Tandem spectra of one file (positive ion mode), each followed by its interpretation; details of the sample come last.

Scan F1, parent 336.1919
strong (>30%): 143.118 [C7H15N2O+ (loss of C10H11NO3)] 86.098 [C5H12N+] 120.080
medium (5-30%): 166.086 [C9H12NO2+ (loss of C8H14N2O2)] 159.092 [C10H11N2+ (loss of C7H15NO4)] 130.068 149.010 144.120 110.071 [C5H8N3+] 132.082 [C9H10N+] 154.122 [C9H16NO+ (loss of C8H10N2O3)] 121.080 131.004 171.115 [C13H15+ (loss of C4H11N3O4)] 141.105 212.110 231.128
Assignment: [M+H]+ of C17H25N3O4; a weak lead is Gly-Leu-Phe, CC(C)CC(NC(=O)CN)C(=O)NC(Cc1ccccc1)C(=O)O or something close to it. Elutes at 3.4 min.
Structure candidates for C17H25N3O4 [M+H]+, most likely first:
- 0.22 Gly-Ile-Phe, CCC(C)C(NC(=O)CN)C(=O)NC(Cc1ccccc1)C(=O)O
- 0.19 Gly-Leu-Phe, CC(C)CC(NC(=O)CN)C(=O)NC(Cc1ccccc1)C(=O)O
- 0.59 something else

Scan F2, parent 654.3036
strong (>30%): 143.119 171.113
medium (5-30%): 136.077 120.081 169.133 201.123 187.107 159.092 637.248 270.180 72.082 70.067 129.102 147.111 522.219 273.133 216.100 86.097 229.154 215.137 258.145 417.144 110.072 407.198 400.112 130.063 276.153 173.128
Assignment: Fragments with one fitting formula: 86.097 C5H12N+, 72.082 C4H10N+. Elutes at 3.4 min.

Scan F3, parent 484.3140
strong (>30%): 120.080 215.139 [C10H19N2O3+] 110.071 [C5H8N3+] 86.097 [C5H12N+]
medium (5-30%): 136.075 [C8H10NO+] 159.090 [C10H11N2+] 129.103 [C6H13N2O+] 207.114 [C11H15N2O2+] 141.101 143.117 [C7H15N2O+] 229.156 [C11H21N2O3+] 216.147 [C8H18N5O2+] 175.117 199.105 [C4H15N4O5+] 166.087 [C9H12NO2+] 221.127 101.073 [C4H9N2O+] 171.111 235.113 [C17H15O+] 132.081 [C9H10N+] 157.059 169.135 [C9H17N2O+] 167.083 [C8H11N2O2+] 187.110 72.081 [C4H10N+] 183.149 [C10H19N2O+] 227.106 [C15H15O2+] 226.124 [C15H16NO+]
Assignment: Likely formula C23H41N5O6 ([M+H]+, ion C23H42N5O6+). This scan alone may not settle the call. Elutes at 3.4 min.

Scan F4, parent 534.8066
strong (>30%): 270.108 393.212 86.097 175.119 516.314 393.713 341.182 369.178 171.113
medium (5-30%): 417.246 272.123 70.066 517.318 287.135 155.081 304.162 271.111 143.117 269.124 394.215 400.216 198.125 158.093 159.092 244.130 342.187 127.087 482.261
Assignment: Fragments with one fitting formula: 86.097 C5H12N+, 70.066 C4H8N+. Commonly read as 86.097 (leucine or isoleucine immonium), 70.066 (proline immonium), though other structures fit. Elutes at 3.4 min.

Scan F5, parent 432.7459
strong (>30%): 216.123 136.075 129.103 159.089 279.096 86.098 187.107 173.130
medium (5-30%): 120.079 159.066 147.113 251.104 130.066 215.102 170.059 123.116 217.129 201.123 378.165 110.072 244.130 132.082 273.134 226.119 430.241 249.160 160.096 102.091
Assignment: Fragments with one fitting formula: 86.098 C5H12N+. Commonly read as 86.098 (leucine or isoleucine immonium), though other structures fit. Elutes at 3.4 min.

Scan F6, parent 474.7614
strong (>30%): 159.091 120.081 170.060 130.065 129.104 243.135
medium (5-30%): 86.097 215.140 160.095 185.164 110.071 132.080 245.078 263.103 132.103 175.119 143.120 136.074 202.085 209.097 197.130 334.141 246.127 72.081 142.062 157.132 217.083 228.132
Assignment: Fragments with one fitting formula: 86.097 C5H12N+, 72.081 C4H10N+. Elutes at 3.5 min.

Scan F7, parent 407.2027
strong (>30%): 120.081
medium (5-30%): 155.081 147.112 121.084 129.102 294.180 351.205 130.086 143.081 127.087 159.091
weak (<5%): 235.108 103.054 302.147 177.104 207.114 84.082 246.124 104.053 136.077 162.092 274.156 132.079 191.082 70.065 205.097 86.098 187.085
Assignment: Tentative formulas, best first: C17H31N2O9+ (score 0.10, explains 97%); C21H31N2O4S+ (score 0.09, explains 95%). Elutes at 3.5 min.

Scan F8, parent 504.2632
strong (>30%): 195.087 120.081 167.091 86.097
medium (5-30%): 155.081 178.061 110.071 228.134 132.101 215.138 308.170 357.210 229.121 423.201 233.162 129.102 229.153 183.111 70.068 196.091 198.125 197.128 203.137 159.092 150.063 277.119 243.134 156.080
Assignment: Fragments with one fitting formula: 86.097 C5H12N+. Commonly read as 86.097 (leucine or isoleucine immonium), though other structures fit. Elutes at 3.5 min.

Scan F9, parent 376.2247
strong (>30%): 120.081 159.092 [C10H11N2+] 132.081 [C9H10N+] 217.138 [C10H21N2OS+ (loss of C7H13NO3)] 216.110
medium (5-30%): 187.087 [C11H11N2O+ (loss of C6H23NO3S)] 86.098 [C5H12N+] 263.138 172.114 185.166 [C10H21N2O+ (loss of C7H13NO3S)] 170.060 166.087 [C9H12NO2+] 229.151 136.076 [C8H10NO+] 171.091 [C11H11N2+] 279.173 130.063 233.167 104.054 [C4H10NS+] 110.070 [C5H8N3+] 188.093 70.068 133.083 244.108 169.080 [C8H13N2S+] 200.147 [C11H22NS+ (loss of C6H12N2O4)] 144.081 [C10H10N+] 201.124 [C9H17N2O3+ (loss of C8H17NOS)]
Assignment: Tentative composition C17H34N3O4S+. This scan alone may not settle the call. Elutes at 3.5 min.

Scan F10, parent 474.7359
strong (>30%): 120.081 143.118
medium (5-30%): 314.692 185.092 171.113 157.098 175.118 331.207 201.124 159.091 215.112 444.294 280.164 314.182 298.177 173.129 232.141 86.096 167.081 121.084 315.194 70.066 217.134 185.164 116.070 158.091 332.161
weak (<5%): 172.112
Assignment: Fragments with one fitting formula: 116.070 C5H10NO2+, 86.096 C5H12N+, 70.066 C4H8N+. Elutes at 3.5 min.

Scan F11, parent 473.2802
strong (>30%): 120.081 143.118 [C7H15N2O+] 185.092 [C8H13N2O3+]
medium (5-30%): 157.098 [C7H13N2O2+] 314.693 171.112 [C8H15N2O2+] 175.119 [C6H15N4O2+] 201.123 [C9H17N2O3+] 173.127 [C8H17N2O2+] 298.177 444.295 215.115 [C8H15N4O3+] 167.081 [C8H11N2O2+] 121.084 331.210 86.098 [C5H12N+] 159.092 [C10H11N2+] 70.066 [C4H8N+] 280.167 232.139 [C11H22NO2S+] 158.092 [C6H12N3O2+] 314.182 315.196 245.128 [C14H17N2O2+] 172.110 72.082 [C4H10N+] 332.160
weak (<5%): 217.130 [C8H17N4O3+]
Assignment: Likely formula C22H40N4O5S ([M+H]+, ion C22H41N4O5S+). This scan alone may not settle the call. Elutes at 3.5 min.

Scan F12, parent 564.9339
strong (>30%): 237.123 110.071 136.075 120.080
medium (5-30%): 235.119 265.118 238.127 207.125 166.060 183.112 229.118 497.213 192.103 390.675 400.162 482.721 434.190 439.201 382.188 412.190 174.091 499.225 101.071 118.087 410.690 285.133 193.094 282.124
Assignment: Fragments with one fitting formula: 118.087 C5H12NO2+, 101.071 C4H9N2O+. Elutes at 3.5 min.

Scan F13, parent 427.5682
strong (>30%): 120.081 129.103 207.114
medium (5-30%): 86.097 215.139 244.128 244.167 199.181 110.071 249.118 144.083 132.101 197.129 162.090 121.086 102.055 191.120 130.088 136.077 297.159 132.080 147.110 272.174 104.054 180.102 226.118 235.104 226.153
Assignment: Fragments with one fitting formula: 102.055 C4H8NO2+, 86.097 C5H12N+. Commonly read as 86.097 (leucine or isoleucine immonium), though other structures fit. Elutes at 3.6 min.

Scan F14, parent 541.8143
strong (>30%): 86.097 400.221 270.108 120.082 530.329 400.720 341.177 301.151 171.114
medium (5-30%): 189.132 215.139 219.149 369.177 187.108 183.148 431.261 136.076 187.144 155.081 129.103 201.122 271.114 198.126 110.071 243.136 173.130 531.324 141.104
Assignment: Fragments with one fitting formula: 86.097 C5H12N+. Commonly read as 86.097 (leucine or isoleucine immonium), though other structures fit. Elutes at 3.6 min.

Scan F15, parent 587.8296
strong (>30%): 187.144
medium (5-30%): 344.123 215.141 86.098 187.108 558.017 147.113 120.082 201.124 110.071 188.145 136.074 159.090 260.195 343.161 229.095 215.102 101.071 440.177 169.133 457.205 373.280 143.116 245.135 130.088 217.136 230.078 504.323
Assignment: Fragments with one fitting formula: 101.071 C4H9N2O+, 86.098 C5H12N+. Elutes at 3.6 min.

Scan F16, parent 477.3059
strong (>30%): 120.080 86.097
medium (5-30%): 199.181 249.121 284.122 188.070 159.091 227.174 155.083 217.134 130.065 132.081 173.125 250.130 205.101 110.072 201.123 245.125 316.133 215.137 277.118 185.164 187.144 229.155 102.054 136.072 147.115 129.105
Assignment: Fragments with one fitting formula: 102.054 C4H8NO2+, 86.097 C5H12N+. Commonly read as 86.097 (leucine or isoleucine immonium), though other structures fit. Elutes at 3.6 min.

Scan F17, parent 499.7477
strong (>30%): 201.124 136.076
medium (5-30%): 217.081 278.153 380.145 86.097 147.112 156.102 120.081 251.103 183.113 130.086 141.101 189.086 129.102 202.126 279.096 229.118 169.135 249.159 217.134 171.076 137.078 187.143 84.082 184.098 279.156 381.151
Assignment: Fragments with one fitting formula: 86.097 C5H12N+, 84.082 C5H10N+. Commonly read as 86.097 (leucine or isoleucine immonium), though other structures fit. Elutes at 3.6 min.

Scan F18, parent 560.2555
strong (>30%): 120.082 129.103 [C6H13N2O+]
medium (5-30%): 136.076 [C8H10NO+] 159.093 [C10H11N2+] 201.125 451.201 86.098 [C5H12N+] 200.140 277.119 121.084 155.081 249.125 187.107 186.123 233.162 171.112 84.081 [C5H10N+] 72.081 [C4H10N+] 228.134 148.060 215.141 302.152 229.115 327.200 183.113 150.062 233.129 202.120
Assignment: Tentative composition C25H39N5NaO6S+. This ion alone may not settle the call. Elutes at 3.6 min.

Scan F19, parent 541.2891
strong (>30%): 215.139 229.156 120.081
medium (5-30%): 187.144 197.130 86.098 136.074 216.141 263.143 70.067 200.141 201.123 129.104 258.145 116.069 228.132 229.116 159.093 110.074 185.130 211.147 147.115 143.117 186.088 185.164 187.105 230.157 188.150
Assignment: Fragments with one fitting formula: 129.104 C6H13N2O+, 86.098 C5H12N+, 70.067 C4H8N+. Commonly read as 86.098 (leucine or isoleucine immonium), though other structures fit. Elutes at 3.6 min.

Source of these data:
Species: Mus musculus
Acquired on: impact
Sample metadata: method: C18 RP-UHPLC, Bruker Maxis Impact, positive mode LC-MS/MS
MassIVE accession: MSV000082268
